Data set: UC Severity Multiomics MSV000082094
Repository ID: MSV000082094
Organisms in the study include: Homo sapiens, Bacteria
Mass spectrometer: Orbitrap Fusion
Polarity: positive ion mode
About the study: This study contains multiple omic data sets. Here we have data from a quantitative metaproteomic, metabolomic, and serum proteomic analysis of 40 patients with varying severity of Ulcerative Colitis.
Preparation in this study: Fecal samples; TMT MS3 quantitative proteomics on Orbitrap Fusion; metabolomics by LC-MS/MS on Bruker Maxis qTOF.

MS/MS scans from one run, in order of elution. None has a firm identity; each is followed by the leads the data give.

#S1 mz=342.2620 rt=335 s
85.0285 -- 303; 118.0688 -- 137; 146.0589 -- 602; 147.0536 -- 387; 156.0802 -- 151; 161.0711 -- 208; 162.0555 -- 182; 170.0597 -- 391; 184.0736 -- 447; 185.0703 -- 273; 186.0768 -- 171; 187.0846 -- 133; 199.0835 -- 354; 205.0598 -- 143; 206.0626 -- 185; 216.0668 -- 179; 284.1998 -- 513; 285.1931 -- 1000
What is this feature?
Tentative formulas, best first: C19H36NO4+ (72% of fragment height). If C19H36NO4+: main product ions: 186.0768 C8H12NO4+, 156.0802 C11H10N+, 146.0589 C9H8NO+, 85.0285 C4H5O2+. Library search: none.

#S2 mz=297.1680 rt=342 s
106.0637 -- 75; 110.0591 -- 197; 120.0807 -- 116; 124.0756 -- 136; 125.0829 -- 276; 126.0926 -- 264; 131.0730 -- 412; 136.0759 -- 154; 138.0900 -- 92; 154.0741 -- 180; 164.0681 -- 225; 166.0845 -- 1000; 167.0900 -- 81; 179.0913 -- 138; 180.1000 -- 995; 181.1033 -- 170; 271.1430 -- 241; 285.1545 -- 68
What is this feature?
Low-mass fragments fit 126.0926 C7H12NO+, 120.0807 C8H10N+. No confident formula. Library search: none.

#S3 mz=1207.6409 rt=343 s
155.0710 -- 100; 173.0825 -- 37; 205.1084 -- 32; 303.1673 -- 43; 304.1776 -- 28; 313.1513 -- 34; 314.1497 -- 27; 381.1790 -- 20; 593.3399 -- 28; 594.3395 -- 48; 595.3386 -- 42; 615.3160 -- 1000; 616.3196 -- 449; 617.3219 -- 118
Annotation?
Composition C66H88N8NaO12+; not identified further. Some main peaks are unassigned, so the spectrum may be mixed.

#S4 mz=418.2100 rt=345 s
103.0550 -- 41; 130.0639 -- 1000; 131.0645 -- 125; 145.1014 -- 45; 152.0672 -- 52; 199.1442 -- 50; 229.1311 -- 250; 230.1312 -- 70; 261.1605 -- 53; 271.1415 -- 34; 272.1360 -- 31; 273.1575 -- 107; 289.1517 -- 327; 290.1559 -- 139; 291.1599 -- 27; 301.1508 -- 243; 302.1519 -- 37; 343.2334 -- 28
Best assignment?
C25H28N3O3+; most likely C25H27N3O3 as [M+H]+. No structure assigned.
Assigned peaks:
103.0550 C8H7+
130.0639 C9H8N+
145.1014 C11H13+
199.1442 C10H19N2O2+
229.1311 C14H17N2O+
273.1575 C16H21N2O2+
289.1517 C16H21N2O3+

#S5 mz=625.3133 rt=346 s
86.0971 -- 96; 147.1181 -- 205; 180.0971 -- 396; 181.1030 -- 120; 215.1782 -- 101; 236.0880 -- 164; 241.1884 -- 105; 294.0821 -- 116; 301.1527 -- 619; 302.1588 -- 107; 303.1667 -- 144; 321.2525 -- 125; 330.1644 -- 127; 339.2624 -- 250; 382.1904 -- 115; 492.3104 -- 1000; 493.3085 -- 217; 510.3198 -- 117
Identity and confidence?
Tentative composition C31H49N2O9S+. Another ion of the same compound would help confirm this.
Assigned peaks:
86.0971 C5H12N+
215.1782 C16H23+
241.1884 C13H25N2O2+
294.0821 C10H16NO9+
301.1527 C17H21N2O3+
321.2525 C19H33N2O2+
339.2624 C19H35N2O3+
382.1904 C16H32NO7S+
492.3104 C28H46NO4S+
510.3198 C28H48NO5S+

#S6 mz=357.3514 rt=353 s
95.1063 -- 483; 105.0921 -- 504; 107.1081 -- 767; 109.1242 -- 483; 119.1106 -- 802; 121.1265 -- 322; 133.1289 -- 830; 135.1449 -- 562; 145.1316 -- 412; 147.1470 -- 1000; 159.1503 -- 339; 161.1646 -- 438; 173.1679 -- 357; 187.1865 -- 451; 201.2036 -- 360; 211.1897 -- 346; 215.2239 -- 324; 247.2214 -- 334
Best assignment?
Low-mass fragments fit 159.1503 C8H19N2O+, 105.0921 C5H13O2+. No confident formula. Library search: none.

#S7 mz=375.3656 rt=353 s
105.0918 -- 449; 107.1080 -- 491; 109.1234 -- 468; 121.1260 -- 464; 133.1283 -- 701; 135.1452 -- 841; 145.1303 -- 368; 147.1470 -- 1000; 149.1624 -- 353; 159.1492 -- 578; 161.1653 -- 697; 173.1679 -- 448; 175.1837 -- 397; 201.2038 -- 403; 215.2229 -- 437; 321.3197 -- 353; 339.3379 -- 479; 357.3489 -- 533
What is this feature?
Low-mass fragments fit 161.1653 C8H21N2O+, 105.0918 C5H13O2+. No confident formula. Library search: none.

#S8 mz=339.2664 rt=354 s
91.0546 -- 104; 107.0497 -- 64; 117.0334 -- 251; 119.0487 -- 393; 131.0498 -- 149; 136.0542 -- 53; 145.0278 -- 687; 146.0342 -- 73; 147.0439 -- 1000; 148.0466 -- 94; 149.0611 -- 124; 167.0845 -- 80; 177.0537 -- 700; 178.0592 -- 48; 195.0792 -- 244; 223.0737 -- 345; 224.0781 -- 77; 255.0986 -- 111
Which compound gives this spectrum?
Tentative composition C24H35O+. Possibly formed in the source. Some main peaks are unassigned, so the spectrum may be mixed.

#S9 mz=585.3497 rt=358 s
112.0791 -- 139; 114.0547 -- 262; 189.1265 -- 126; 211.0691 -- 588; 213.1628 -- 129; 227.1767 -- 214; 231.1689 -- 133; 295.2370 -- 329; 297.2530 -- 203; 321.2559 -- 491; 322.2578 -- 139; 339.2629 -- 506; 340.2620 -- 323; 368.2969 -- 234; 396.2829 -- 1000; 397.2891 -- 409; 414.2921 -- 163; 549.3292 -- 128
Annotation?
Losses from the precursor: 2 H2O to 549.3292. Low-mass fragments fit 114.0547 C5H8NO2+. No confident formula. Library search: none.

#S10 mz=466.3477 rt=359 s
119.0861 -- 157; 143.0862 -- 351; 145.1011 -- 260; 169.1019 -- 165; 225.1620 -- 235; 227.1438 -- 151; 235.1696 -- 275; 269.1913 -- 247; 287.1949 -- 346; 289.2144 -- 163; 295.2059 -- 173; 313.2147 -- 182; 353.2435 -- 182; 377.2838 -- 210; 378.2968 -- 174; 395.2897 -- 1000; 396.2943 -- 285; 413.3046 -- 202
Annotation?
Tentative composition C27H48NO5+.
Assigned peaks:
119.0861 C9H11+
143.0862 C11H11+
145.1011 C11H13+
169.1019 C13H13+
225.1620 C17H21+
227.1438 C16H19O+
235.1696 C15H23O2+
289.2144 C19H29O2+
353.2435 C24H33O2+
377.2838 C27H37O+ (H11NO4 lost)
378.2968 C23H40NO3+ (C4H8O2 lost)
395.2897 C27H39O2+ (H9NO3 lost)
413.3046 C27H41O3+ (2 H2O + NH3 lost)

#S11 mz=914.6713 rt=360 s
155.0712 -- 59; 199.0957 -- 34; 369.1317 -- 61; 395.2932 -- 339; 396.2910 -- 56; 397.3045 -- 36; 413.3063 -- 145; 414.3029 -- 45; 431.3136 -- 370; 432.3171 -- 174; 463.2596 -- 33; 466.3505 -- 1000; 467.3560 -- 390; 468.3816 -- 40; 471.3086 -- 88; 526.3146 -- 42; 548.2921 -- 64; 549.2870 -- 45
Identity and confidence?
C54H92NO10+; most likely C27H44O5 as [2M+NH4]+. No structure assigned. Another ion of the same compound would help confirm this.
Assigned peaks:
155.0712 C8H11O3+
369.1317 C21H21O6+
395.2932 C27H39O2+
414.3029 C26H40NO3+
431.3136 C27H43O4+
466.3505 C27H48NO5+
468.3816 C31H50NO2+
471.3086 C29H43O5+
526.3146 C31H44NO6+

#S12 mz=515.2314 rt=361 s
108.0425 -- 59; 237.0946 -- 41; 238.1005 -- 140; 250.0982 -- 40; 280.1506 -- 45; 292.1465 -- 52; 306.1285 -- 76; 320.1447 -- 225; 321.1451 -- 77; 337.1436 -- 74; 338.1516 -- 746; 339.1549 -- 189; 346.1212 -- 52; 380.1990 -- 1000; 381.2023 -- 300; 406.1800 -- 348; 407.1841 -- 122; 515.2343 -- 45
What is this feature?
C31H32FN2O4+; most likely C31H31FN2O4 as [M+H]+. No structure assigned.
Ranked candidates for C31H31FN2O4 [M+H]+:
CC(C)c1c(C(=O)Nc2ccc(O)cc2)c(-c2ccccc2)c(-c2ccc(F)cc2)n1CCCCC(=O)O (in silico): 0.16
something else: 0.84
Assigned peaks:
238.1005 C16H13FN+
280.1506 C19H19FN+
337.1436 C21H21O4+
346.1212 C22H17FNO2+
515.2343 C31H32FN2O4+ (precursor)

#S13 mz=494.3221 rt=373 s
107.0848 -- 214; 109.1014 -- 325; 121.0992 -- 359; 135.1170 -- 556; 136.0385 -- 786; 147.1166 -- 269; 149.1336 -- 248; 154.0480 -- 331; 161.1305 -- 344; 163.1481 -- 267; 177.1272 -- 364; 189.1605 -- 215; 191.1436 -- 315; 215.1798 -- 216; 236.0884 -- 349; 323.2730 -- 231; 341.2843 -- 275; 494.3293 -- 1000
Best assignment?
Tentative composition C31H44NO4+. Class: Steroids and steroid derivatives.
Assigned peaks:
107.0848 C8H11+
109.1014 C8H13+
135.1170 C10H15+
136.0385 C7H6NO2+
147.1166 C11H15+
149.1336 C11H17+
154.0480 C7H8NO3+
161.1305 C12H17+
163.1481 C12H19+
177.1272 C12H17O+
191.1436 C13H19O+
215.1798 C16H23+
323.2730 C24H35+
341.2843 C24H37O+
494.3293 C31H44NO4+ (precursor)

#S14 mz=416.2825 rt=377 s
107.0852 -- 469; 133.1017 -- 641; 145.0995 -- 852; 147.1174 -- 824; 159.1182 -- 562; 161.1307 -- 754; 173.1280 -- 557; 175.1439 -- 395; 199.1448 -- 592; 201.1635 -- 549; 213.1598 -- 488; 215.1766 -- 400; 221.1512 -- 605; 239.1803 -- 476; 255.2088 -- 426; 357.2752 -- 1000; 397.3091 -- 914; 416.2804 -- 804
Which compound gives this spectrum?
Low-mass fragments fit 133.1017 C10H13+, 107.0852 C8H11+. No confident formula. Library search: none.

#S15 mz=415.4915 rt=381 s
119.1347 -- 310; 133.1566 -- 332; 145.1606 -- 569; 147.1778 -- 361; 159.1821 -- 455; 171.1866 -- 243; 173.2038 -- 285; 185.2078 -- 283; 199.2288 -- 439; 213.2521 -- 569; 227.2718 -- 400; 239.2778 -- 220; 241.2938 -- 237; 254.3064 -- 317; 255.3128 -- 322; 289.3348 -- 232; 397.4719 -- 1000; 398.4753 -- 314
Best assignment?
Low-mass fragments fit 171.1866 C10H23N2+. No confident formula. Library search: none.

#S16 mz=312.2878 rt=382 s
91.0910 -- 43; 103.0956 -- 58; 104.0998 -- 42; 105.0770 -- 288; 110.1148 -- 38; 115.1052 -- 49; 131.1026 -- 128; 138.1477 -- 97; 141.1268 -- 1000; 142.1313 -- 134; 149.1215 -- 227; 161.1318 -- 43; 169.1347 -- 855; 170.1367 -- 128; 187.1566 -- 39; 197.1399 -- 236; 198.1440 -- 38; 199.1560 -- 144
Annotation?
Tentative composition C19H38NO2+.

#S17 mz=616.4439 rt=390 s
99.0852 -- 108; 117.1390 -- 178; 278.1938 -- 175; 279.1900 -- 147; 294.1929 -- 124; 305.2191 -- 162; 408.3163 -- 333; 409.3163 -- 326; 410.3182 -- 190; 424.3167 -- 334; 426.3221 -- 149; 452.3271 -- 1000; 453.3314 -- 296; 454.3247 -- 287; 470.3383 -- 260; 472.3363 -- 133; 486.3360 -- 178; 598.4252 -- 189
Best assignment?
Low-mass fragments fit 117.1390 C6H17N2+. No confident formula. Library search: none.

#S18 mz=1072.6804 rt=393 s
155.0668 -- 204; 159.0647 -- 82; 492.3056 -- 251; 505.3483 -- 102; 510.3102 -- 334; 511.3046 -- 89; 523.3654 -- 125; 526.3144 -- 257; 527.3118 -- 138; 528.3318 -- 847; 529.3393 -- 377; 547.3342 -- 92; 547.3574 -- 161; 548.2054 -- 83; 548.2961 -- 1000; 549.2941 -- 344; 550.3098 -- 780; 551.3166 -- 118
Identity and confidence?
Tentative composition C62H94N3O12+. Another ion of the same compound would help confirm this. Some main peaks are unassigned, so the spectrum may be mixed.

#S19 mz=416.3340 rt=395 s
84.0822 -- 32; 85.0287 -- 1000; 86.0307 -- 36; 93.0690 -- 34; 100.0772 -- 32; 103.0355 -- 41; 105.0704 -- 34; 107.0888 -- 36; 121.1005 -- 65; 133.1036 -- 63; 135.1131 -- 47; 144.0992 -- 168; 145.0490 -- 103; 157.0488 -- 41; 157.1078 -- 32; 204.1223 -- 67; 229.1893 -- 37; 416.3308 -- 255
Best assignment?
Tentative composition C23H46NO5+.
Assigned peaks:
85.0287 C4H5O2+
121.1005 C9H13+
145.0490 C6H9O4+
157.0488 C7H9O4+
204.1223 C9H18NO4+

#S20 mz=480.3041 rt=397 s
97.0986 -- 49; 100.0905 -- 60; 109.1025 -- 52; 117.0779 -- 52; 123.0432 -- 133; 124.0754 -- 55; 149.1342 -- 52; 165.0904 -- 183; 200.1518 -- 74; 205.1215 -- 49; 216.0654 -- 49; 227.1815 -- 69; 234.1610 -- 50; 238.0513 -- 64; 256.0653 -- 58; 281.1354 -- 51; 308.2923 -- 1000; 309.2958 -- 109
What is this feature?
Tentative composition C23H47NO7P+. Class: Glycerophospholipids.
Ranked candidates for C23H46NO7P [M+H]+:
GP-NAE 18:1, CCCCCCCCC=CCCCCCCCC(=O)NCCOP(=O)(O)OCC(O)CO: 0.58
CCCCCCCCC=CCCCCCCCC(=O)C(CN)OP(=O)(O)OCC(O)CO: 0.03
something else: 0.39
Assigned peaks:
109.1025 C8H13+
123.0432 C7H7O2+
124.0754 C7H10NO+
165.0904 C10H13O2+
205.1215 C13H17O2+
308.2923 C20H38NO+

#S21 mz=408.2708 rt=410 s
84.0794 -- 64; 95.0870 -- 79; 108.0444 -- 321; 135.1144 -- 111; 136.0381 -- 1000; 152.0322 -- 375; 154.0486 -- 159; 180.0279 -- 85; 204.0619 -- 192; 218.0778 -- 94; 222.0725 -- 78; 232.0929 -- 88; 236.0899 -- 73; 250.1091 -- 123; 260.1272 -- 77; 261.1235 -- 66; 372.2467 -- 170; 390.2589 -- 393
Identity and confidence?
Tentative composition C23H38NO5+. Another ion of the same compound would help confirm this.
Assigned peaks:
84.0794 C5H10N+
108.0444 C6H6NO+
136.0381 C7H6NO2+
154.0486 C7H8NO3+
180.0279 C8H6NO4+
236.0899 C12H14NO4+
250.1091 C13H16NO4+

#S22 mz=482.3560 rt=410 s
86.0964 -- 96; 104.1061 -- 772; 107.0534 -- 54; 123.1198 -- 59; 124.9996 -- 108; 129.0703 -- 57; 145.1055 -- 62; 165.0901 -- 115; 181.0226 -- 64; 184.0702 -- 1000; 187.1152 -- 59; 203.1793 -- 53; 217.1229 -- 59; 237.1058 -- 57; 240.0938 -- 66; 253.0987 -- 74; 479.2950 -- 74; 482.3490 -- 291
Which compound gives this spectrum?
Composition C24H53NO6P+; not identified further. A better scan would help confirm this.

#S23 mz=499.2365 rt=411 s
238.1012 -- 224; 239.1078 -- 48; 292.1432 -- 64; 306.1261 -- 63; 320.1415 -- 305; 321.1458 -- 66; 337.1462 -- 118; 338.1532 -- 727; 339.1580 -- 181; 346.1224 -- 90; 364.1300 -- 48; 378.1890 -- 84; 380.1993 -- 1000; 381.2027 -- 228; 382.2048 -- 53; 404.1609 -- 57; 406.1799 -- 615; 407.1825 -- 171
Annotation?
[M+H]+ of C31H31FN2O3, probably CC(C)c1c(C(=O)Nc2ccccc2)c(-c2ccccc2)c(-c2ccc(F)cc2)n1CCCCC(=O)O. Class: Pyrroles.
Ranked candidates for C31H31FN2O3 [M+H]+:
CC(C)c1c(C(=O)Nc2ccccc2)c(-c2ccccc2)c(-c2ccc(F)cc2)n1CCCCC(=O)O: 0.73
something else: 0.27
Assigned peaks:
238.1012 C16H13FN+
346.1224 C22H17FNO2+
378.1890 C24H25FNO2+

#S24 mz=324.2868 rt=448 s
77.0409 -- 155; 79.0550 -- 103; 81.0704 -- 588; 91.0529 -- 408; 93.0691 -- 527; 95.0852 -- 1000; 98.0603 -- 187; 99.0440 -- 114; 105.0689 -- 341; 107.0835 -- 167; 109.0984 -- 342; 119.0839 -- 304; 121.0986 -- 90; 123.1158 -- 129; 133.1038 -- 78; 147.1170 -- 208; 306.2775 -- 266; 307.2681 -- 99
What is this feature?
C20H38NO2+; most likely C20H37NO2 as [M+H]+. No structure assigned.
Assigned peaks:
79.0550 C6H7+
81.0704 C6H9+
91.0529 C7H7+
93.0691 C7H9+
95.0852 C7H11+
98.0603 C5H8NO+
99.0440 C5H7O2+
105.0689 C8H9+
119.0839 C9H11+
123.1158 C9H15+
147.1170 C11H15+
306.2775 C20H36NO+ (H2O lost)

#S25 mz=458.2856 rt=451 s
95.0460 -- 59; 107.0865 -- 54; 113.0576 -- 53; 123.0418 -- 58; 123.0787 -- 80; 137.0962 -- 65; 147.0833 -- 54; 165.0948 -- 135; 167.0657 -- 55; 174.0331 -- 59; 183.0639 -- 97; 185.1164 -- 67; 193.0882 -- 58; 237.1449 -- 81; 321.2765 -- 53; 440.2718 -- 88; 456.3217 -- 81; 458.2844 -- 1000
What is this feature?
C25H41NNaO5+; most likely C25H41NO5 as [M+Na]+. No structure assigned. Class: Benzene and substituted derivatives. Another ion of the same compound would help confirm this.
Assigned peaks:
95.0460 C4H8NaO+
107.0865 C8H11+
113.0576 C4H10NaO2+
123.0418 C5H8NaO2+
137.0962 C9H13O+
185.1164 C10H17O3+
237.1449 C12H22NaO3+
440.2718 C25H39NNaO4+ (H2O lost)
458.2844 C25H41NNaO5+ (precursor)
